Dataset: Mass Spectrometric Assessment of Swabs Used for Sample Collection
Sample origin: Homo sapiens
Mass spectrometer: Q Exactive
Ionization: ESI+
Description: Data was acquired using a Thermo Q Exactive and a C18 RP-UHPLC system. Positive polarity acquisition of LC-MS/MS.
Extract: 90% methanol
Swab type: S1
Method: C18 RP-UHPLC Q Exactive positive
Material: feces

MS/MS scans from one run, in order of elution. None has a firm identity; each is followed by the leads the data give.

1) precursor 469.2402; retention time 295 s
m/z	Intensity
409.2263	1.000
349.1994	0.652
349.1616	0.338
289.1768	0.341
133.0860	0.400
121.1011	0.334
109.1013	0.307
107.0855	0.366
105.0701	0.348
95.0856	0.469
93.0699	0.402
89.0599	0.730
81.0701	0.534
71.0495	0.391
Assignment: Precursor loses C6H12O6 to 289.1768. Fragments with one fitting formula: 121.1011 C9H13+, 109.1013 C8H13+, 107.0855 C8H11+, 105.0701 C8H9+, 95.0856 C7H11+, 93.0699 C7H9+, 89.0599 C4H9O2+, 81.0701 C6H9+, 71.0495 C4H7O+. Often a marker: 89.0599 (polyethylene glycol unit); isomers are possible.

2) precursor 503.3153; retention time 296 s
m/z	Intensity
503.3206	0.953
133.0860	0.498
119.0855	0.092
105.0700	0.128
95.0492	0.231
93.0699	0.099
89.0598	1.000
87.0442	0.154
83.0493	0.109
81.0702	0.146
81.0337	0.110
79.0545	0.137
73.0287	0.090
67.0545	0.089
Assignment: Fragments with one fitting formula: 119.0855 C9H11+, 105.0700 C8H9+, 95.0492 C6H7O+, 93.0699 C7H9+, 89.0598 C4H9O2+, 87.0442 C4H7O2+, 83.0493 C5H7O+, 81.0702 C6H9+, 81.0337 C5H5O+, 79.0545 C6H7+, 73.0287 C3H5O2+, 67.0545 C5H7+. Often a marker: 89.0598 (polyethylene glycol unit); isomers are possible.

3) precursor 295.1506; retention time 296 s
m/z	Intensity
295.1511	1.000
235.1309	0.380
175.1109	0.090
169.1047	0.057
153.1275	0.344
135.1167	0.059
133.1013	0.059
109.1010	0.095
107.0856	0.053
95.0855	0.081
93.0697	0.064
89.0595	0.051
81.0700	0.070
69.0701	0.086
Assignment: Best ion formula, uncertain: C11H23N2O7+. The call may need more than this one scan.
Peak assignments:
  69.0701 = C5H9+
  81.0700 = C6H9+
  89.0595 = C4H9O2+
  93.0697 = C7H9+
  95.0855 = C7H11+
  107.0856 = C8H11+
  109.1010 = C8H13+
  135.1167 = C10H15+
  153.1275 = C10H17O+
  295.1511 = C11H23N2O7+ precursor
Possible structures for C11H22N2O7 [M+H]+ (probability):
  NCCCC(NCC(=O)C(O)C(O)C(O)CO)C(=O)O, p=10%
  NC(CCCNCC(=O)C(O)C(O)C(O)CO)C(=O)O (in silico), p=4%
  other, p=86%

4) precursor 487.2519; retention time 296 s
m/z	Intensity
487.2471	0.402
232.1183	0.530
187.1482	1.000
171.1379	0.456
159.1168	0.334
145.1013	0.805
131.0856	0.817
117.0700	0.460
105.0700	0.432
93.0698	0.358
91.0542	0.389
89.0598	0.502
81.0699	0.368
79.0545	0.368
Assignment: Ranked ion formulas (unconfirmed): C24H39O10+ (94% of fragment height). Fragments with one fitting formula: 171.1379 C10H19O2+, 159.1168 C12H15+, 145.1013 C11H13+, 117.0700 C9H9+, 105.0700 C8H9+, 93.0698 C7H9+, 91.0542 C7H7+, 89.0598 C4H9O2+, 81.0699 C6H9+, 79.0545 C6H7+. Often a marker: 91.0542 (benzyl or tropylium), 89.0598 (polyethylene glycol unit); isomers are possible.

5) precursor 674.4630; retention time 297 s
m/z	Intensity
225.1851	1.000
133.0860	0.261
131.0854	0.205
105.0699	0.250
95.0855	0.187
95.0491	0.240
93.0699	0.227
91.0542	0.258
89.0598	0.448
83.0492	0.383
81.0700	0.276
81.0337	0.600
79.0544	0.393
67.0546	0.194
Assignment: Best ion formula, uncertain: C39H64NO8+. The call may need more than this one scan.
Peak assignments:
  67.0546 = C5H7+
  79.0544 = C6H7+
  81.0337 = C5H5O+
  81.0700 = C6H9+
  83.0492 = C5H7O+
  91.0542 = C7H7+
  93.0699 = C7H9+
  95.0491 = C6H7O+
  95.0855 = C7H11+
  105.0699 = C8H9+
  225.1851 = C14H25O2+
Possible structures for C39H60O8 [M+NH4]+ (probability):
  CC(C)(C)c1cc(CCC(=O)OCC(CO)(CO)COC(=O)CCc2cc(C(C)(C)C)c(O)c(C(C)(C)C)c2)cc(C(C)(C)C)c1O, p=42%
  other, p=58%

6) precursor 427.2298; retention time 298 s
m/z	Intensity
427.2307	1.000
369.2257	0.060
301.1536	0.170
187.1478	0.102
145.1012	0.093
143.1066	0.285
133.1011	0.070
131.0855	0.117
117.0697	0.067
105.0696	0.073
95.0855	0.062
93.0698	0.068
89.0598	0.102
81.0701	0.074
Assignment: Fragments with one fitting formula: 145.1012 C11H13+, 143.1066 C8H15O2+, 117.0697 C9H9+, 105.0696 C8H9+, 95.0855 C7H11+, 93.0698 C7H9+, 89.0598 C4H9O2+, 81.0701 C6H9+. Often a marker: 89.0598 (polyethylene glycol unit); isomers are possible.

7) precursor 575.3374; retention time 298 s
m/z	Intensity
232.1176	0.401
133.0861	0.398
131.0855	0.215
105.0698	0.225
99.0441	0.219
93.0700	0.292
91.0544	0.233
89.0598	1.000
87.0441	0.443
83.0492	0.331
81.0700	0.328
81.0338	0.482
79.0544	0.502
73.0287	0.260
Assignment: Fragments with one fitting formula: 105.0698 C8H9+, 99.0441 C5H7O2+, 93.0700 C7H9+, 91.0544 C7H7+, 89.0598 C4H9O2+, 87.0441 C4H7O2+, 83.0492 C5H7O+, 81.0700 C6H9+, 81.0338 C5H5O+, 79.0544 C6H7+, 73.0287 C3H5O2+. Often a marker: 91.0544 (benzyl or tropylium), 89.0598 (polyethylene glycol unit); isomers are possible.

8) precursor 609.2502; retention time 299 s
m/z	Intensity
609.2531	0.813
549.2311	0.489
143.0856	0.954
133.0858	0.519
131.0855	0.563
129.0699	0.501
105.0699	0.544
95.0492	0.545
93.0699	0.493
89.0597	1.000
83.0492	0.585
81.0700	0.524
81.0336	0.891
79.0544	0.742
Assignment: C28H42NaO13+; most likely C28H42O13 as [M+Na]+. No structure assigned.
Peak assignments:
  79.0544 = C6H7+
  81.0336 = C5H5O+
  81.0700 = C6H9+
  83.0492 = C5H7O+
  89.0597 = C4H9O2+
  93.0699 = C7H9+
  95.0492 = C6H7O+
  105.0699 = C8H9+
  129.0699 = C10H9+
  143.0856 = C11H11+
  549.2311 = C26H38NaO11+ (loss of C2H4O2)
  609.2531 = C28H42NaO13+ precursor

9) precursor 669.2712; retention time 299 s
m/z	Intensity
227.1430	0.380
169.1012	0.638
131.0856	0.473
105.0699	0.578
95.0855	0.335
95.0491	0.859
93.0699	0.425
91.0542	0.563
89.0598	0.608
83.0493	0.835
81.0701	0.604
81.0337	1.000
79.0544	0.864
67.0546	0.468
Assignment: C30H46NaO15+; most likely C30H46O15 as [M+Na]+. No structure assigned. Another ion of the same compound would help confirm this.
Peak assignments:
  67.0546 = C5H7+
  79.0544 = C6H7+
  81.0337 = C5H5O+
  81.0701 = C6H9+
  83.0493 = C5H7O+
  89.0598 = C4H9O2+
  91.0542 = C7H7+
  93.0699 = C7H9+
  95.0491 = C6H7O+
  95.0855 = C7H11+
  105.0699 = C8H9+
  169.1012 = C13H13+
  227.1430 = C16H19O+

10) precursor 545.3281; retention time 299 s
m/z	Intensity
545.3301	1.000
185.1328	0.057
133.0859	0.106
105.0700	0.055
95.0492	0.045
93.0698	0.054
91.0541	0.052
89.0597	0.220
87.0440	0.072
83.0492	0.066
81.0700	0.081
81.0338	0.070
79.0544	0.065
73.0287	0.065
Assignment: C26H50NaO10+; most likely C26H50O10 as [M+Na]+. No structure assigned. Another ion of the same compound would help confirm this.
Peak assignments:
  73.0287 = C3H5O2+
  79.0544 = C6H7+
  81.0338 = C5H5O+
  81.0700 = C6H9+
  83.0492 = C5H7O+
  87.0440 = C4H7O2+
  89.0597 = C4H9O2+
  91.0541 = C7H7+
  93.0698 = C7H9+
  95.0492 = C6H7O+
  105.0700 = C8H9+
  185.1328 = C14H17+
  545.3301 = C26H50NaO10+ precursor

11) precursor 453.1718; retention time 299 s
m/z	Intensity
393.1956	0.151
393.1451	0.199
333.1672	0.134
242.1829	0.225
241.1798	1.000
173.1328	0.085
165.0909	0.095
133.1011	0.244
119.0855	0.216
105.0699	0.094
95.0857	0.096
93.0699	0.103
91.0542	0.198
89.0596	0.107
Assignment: C20H30NaO10+; most likely C20H30O10 as [M+Na]+. No structure assigned. A better scan would help confirm this.
Peak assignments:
  89.0596 = C4H9O2+
  91.0542 = C7H7+
  93.0699 = C7H9+
  95.0857 = C7H11+
  105.0699 = C8H9+
  119.0855 = C9H11+
  165.0909 = C10H13O2+
  173.1328 = C13H17+
  241.1798 = C14H25O3+
  333.1672 = C17H26NaO5+
Possible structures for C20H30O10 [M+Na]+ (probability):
  CC(=O)OC(C)CC(CC(CC1CC(OC(C)=O)CC(=O)O1)OC(C)=O)OC(C)=O, p=16%
  CC(=O)OCC1C(COC(C)=O)C(COC(C)=O)C(COC(C)=O)C1COC(C)=O, p=3%
  other, p=81%

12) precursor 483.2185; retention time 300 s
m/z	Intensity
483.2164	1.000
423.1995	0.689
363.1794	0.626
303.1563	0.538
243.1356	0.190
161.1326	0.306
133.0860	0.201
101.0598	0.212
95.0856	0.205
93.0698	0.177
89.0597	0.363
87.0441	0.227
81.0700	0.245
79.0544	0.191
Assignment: Ranked ion formulas (unconfirmed): C22H36NaO10+ (96% of fragment height). Precursor loses C2H4O2 to 423.1995, C6H12O6 to 303.1563. Fragments with one fitting formula: 161.1326 C12H17+, 101.0598 C5H9O2+, 95.0856 C7H11+, 93.0698 C7H9+, 89.0597 C4H9O2+, 87.0441 C4H7O2+, 81.0700 C6H9+, 79.0544 C6H7+. Often a marker: 89.0597 (polyethylene glycol unit); isomers are possible.

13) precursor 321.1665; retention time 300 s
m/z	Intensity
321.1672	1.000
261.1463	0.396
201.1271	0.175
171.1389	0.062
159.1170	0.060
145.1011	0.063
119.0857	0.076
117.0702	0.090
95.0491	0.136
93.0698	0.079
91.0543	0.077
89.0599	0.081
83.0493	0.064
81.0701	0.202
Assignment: C16H26NaO5+; most likely C16H26O5 as [M+Na]+. No structure assigned.
Peak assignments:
  81.0701 = C6H9+
  83.0493 = C5H7O+
  89.0599 = C4H9O2+
  91.0543 = C7H7+
  93.0698 = C7H9+
  95.0491 = C6H7O+
  117.0702 = C9H9+
  119.0857 = C9H11+
  145.1011 = C11H13+
  159.1170 = C12H15+
  171.1389 = C10H19O2+
  201.1271 = C14H17O+
  261.1463 = C14H22NaO3+ (loss of C2H4O2)
  321.1672 = C16H26NaO5+ precursor

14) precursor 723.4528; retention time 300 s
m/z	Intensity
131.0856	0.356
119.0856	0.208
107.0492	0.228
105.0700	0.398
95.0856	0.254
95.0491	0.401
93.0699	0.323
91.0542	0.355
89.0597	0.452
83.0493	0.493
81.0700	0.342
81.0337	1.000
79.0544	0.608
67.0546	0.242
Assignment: Ranked ion formulas (unconfirmed): C36H67O14+ (100% of fragment height). Fragments with one fitting formula: 119.0856 C9H11+, 107.0492 C7H7O+, 105.0700 C8H9+, 95.0856 C7H11+, 95.0491 C6H7O+, 93.0699 C7H9+, 91.0542 C7H7+, 89.0597 C4H9O2+, 83.0493 C5H7O+, 81.0700 C6H9+, 81.0337 C5H5O+, 79.0544 C6H7+, 67.0546 C5H7+. Often a marker: 91.0542 (benzyl or tropylium), 89.0597 (polyethylene glycol unit); isomers are possible.

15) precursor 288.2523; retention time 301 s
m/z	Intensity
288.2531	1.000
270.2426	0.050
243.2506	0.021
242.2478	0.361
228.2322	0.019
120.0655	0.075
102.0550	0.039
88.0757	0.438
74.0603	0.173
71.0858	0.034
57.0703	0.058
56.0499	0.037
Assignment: C16H34NO3+; most likely C16H33NO3 as [M+H]+. No structure assigned. Class: Carboxylic acids and derivatives.
Peak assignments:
  56.0499 = C3H6N+
  57.0703 = C4H9+
  71.0858 = C5H11+
  74.0603 = C3H8NO+
  88.0757 = C4H10NO+
  102.0550 = C4H8NO2+
  120.0655 = C4H10NO3+
  228.2322 = C14H30NO+ (loss of C2H4O2)
  242.2478 = C15H32NO+ (loss of CH2O2)
  270.2426 = C16H32NO2+ (loss of H2O)
  288.2531 = C16H34NO3+ precursor
Possible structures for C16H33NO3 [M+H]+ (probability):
  2-[dodecyl(2-hydroxyethyl)amino]acetic acid, CCCCCCCCCCCCN(CCO)CC(=O)O, p=25%
  other, p=75%

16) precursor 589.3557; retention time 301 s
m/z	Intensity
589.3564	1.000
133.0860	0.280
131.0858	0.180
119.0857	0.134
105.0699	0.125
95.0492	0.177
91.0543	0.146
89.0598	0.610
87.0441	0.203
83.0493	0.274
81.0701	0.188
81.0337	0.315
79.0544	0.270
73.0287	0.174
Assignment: Ranked ion formulas (unconfirmed): C30H53O11+ (100% of fragment height). Fragments with one fitting formula: 119.0857 C9H11+, 105.0699 C8H9+, 95.0492 C6H7O+, 91.0543 C7H7+, 89.0598 C4H9O2+, 87.0441 C4H7O2+, 83.0493 C5H7O+, 81.0701 C6H9+, 81.0337 C5H5O+, 79.0544 C6H7+, 73.0287 C3H5O2+. Often a marker: 91.0543 (benzyl or tropylium), 89.0598 (polyethylene glycol unit); isomers are possible.

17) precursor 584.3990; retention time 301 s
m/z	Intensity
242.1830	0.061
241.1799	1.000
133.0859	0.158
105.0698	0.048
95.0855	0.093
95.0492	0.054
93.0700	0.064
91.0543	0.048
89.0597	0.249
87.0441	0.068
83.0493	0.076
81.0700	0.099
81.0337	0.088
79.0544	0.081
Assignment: C28H58NO11+; most likely C28H54O11 as [M+NH4]+. No structure assigned. A better scan would help confirm this.
Peak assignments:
  79.0544 = C6H7+
  81.0337 = C5H5O+
  81.0700 = C6H9+
  83.0493 = C5H7O+
  87.0441 = C4H7O2+
  89.0597 = C4H9O2+
  91.0543 = C7H7+
  93.0700 = C7H9+
  95.0492 = C6H7O+
  95.0855 = C7H11+
  105.0698 = C8H9+
  241.1799 = C14H25O3+

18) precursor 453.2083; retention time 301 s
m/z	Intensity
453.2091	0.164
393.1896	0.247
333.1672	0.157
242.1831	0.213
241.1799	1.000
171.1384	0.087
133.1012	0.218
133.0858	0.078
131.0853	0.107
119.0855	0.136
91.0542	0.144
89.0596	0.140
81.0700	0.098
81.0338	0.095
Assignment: Ranked ion formulas (unconfirmed): C21H34NaO9+ (94% of fragment height). Fragments with one fitting formula: 171.1384 C10H19O2+, 119.0855 C9H11+, 91.0542 C7H7+, 89.0596 C4H9O2+, 81.0700 C6H9+, 81.0338 C5H5O+.

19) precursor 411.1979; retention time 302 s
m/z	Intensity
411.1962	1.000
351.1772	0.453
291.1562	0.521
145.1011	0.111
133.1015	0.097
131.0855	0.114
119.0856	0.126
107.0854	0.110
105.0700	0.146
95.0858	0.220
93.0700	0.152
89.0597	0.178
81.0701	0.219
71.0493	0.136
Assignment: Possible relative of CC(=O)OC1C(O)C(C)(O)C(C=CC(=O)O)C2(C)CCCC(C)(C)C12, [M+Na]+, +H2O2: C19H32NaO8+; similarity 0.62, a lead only. Ranked ion formulas (unconfirmed): C19H32NaO8+ (97% of fragment height). Precursor loses C2H4O2 to 351.1772. Fragments with one fitting formula: 145.1011 C11H13+, 119.0856 C9H11+, 107.0854 C8H11+, 105.0700 C8H9+, 95.0858 C7H11+, 93.0700 C7H9+, 89.0597 C4H9O2+, 81.0701 C6H9+, 71.0493 C4H7O+. Often a marker: 89.0597 (polyethylene glycol unit); isomers are possible.

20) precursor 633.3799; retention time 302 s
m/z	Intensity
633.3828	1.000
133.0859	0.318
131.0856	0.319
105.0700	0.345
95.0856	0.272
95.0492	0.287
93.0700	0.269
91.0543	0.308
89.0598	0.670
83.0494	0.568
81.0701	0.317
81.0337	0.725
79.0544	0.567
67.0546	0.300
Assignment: C30H58NaO12+; most likely C30H58O12 as [M+Na]+. No structure assigned. Another ion of the same compound would help confirm this.
Peak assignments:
  67.0546 = C5H7+
  79.0544 = C6H7+
  81.0337 = C5H5O+
  81.0701 = C6H9+
  83.0494 = C5H7O+
  89.0598 = C4H9O2+
  91.0543 = C7H7+
  93.0700 = C7H9+
  95.0492 = C6H7O+
  95.0856 = C7H11+
  105.0700 = C8H9+
  633.3828 = C30H58NaO12+ precursor

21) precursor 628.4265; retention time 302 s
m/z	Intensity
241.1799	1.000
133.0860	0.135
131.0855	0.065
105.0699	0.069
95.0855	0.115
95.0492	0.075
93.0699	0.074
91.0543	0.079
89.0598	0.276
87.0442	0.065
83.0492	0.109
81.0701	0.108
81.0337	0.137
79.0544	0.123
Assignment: C30H62NO12+; most likely C30H58O12 as [M+NH4]+. No structure assigned.
Peak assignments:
  79.0544 = C6H7+
  81.0337 = C5H5O+
  81.0701 = C6H9+
  83.0492 = C5H7O+
  87.0442 = C4H7O2+
  89.0598 = C4H9O2+
  91.0543 = C7H7+
  93.0699 = C7H9+
  95.0492 = C6H7O+
  95.0855 = C7H11+
  105.0699 = C8H9+
  241.1799 = C14H25O3+

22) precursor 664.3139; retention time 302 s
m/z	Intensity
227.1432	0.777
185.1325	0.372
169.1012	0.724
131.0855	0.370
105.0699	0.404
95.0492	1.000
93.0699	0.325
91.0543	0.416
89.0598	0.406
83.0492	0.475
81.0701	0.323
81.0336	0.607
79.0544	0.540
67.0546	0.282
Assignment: C30H50NO15+; most likely C30H46O15 as [M+NH4]+. No structure assigned.
Peak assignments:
  67.0546 = C5H7+
  79.0544 = C6H7+
  81.0336 = C5H5O+
  81.0701 = C6H9+
  83.0492 = C5H7O+
  89.0598 = C4H9O2+
  91.0543 = C7H7+
  93.0699 = C7H9+
  95.0492 = C6H7O+
  105.0699 = C8H9+
  169.1012 = C13H13+
  185.1325 = C14H17+
  227.1432 = C16H19O+

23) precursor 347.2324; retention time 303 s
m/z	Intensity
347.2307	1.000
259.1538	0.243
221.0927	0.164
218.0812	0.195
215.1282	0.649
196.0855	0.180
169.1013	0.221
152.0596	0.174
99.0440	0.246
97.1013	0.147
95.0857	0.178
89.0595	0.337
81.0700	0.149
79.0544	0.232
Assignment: Fragments with one fitting formula: 169.1013 C13H13+, 99.0440 C5H7O2+, 97.1013 C7H13+, 95.0857 C7H11+, 89.0595 C4H9O2+, 81.0700 C6H9+, 79.0544 C6H7+. Often a marker: 89.0595 (polyethylene glycol unit); isomers are possible.

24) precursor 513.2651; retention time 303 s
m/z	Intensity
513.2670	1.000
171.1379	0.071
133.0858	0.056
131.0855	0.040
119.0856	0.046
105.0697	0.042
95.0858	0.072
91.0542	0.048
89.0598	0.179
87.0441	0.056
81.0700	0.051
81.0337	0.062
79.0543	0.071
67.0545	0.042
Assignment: Best ion formula, uncertain: C25H38N4NaO6+. The call may need more than this one scan.
Peak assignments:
  67.0545 = C5H7+
  79.0543 = C6H7+
  81.0337 = C5H5O+
  81.0700 = C6H9+
  87.0441 = C4H7O2+
  91.0542 = C7H7+
  95.0858 = C7H11+
  105.0697 = C8H9+
  119.0856 = C9H11+
  171.1379 = C10H19O2+
  513.2670 = C25H38N4NaO6+ precursor

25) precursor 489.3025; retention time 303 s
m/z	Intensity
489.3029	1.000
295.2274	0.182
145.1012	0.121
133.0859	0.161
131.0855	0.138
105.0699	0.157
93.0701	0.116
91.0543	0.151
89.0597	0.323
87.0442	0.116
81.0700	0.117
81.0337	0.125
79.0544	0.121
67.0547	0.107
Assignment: Fragments with one fitting formula: 145.1012 C11H13+, 105.0699 C8H9+, 93.0701 C7H9+, 91.0543 C7H7+, 89.0597 C4H9O2+, 87.0442 C4H7O2+, 81.0700 C6H9+, 81.0337 C5H5O+, 79.0544 C6H7+, 67.0547 C5H7+. Often a marker: 91.0543 (benzyl or tropylium), 89.0597 (polyethylene glycol unit); isomers are possible.

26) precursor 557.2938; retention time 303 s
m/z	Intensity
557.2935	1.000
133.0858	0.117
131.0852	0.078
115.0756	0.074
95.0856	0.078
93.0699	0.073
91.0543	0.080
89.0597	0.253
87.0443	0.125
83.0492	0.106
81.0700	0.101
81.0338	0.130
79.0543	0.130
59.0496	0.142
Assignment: Best ion formula, uncertain: C28H45O11+. A better scan would help confirm this.
Peak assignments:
  59.0496 = C3H7O+
  79.0543 = C6H7+
  81.0338 = C5H5O+
  81.0700 = C6H9+
  83.0492 = C5H7O+
  87.0443 = C4H7O2+
  89.0597 = C4H9O2+
  91.0543 = C7H7+
  93.0699 = C7H9+
  95.0856 = C7H11+
  115.0756 = C6H11O2+
  557.2935 = C28H45O11+ precursor

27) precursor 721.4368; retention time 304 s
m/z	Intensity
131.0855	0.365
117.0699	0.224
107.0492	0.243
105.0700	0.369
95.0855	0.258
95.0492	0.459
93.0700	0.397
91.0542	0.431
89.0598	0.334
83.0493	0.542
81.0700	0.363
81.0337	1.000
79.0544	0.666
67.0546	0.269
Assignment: Ranked ion formulas (unconfirmed): C36H65O14+ (100% of fragment height). The first would be C36H64O14 as [M+H]+. Assuming C36H65O14+: main product ions: 117.0699 C9H9+, 107.0492 C7H7O+, 105.0700 C8H9+, 95.0855 C7H11+, 95.0492 C6H7O+, 93.0700 C7H9+, 91.0542 C7H7+, 89.0598 C4H9O2+, 83.0493 C5H7O+, 81.0700 C6H9+, 81.0337 C5H5O+, 79.0544 C6H7+, 67.0546 C5H7+.

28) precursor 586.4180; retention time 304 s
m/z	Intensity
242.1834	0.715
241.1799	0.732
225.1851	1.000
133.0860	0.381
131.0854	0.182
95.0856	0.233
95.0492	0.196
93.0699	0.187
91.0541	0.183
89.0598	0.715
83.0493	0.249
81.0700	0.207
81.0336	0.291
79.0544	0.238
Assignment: Fragments with one fitting formula: 95.0856 C7H11+, 95.0492 C6H7O+, 93.0699 C7H9+, 91.0541 C7H7+, 89.0598 C4H9O2+, 83.0493 C5H7O+, 81.0700 C6H9+, 81.0336 C5H5O+, 79.0544 C6H7+. Often a marker: 91.0541 (benzyl or tropylium), 89.0598 (polyethylene glycol unit); isomers are possible.

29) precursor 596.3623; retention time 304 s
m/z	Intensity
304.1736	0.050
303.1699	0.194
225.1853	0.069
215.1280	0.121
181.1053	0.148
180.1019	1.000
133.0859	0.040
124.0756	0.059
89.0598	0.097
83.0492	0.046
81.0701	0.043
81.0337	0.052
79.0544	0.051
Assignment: Best ion formula, uncertain: C28H54NO12+. A better scan would help confirm this.
Peak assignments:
  79.0544 = C6H7+
  81.0337 = C5H5O+
  81.0701 = C6H9+
  83.0492 = C5H7O+
  89.0598 = C4H9O2+
  180.1019 = C10H14NO2+
  215.1280 = C11H19O4+
  225.1853 = C14H25O2+
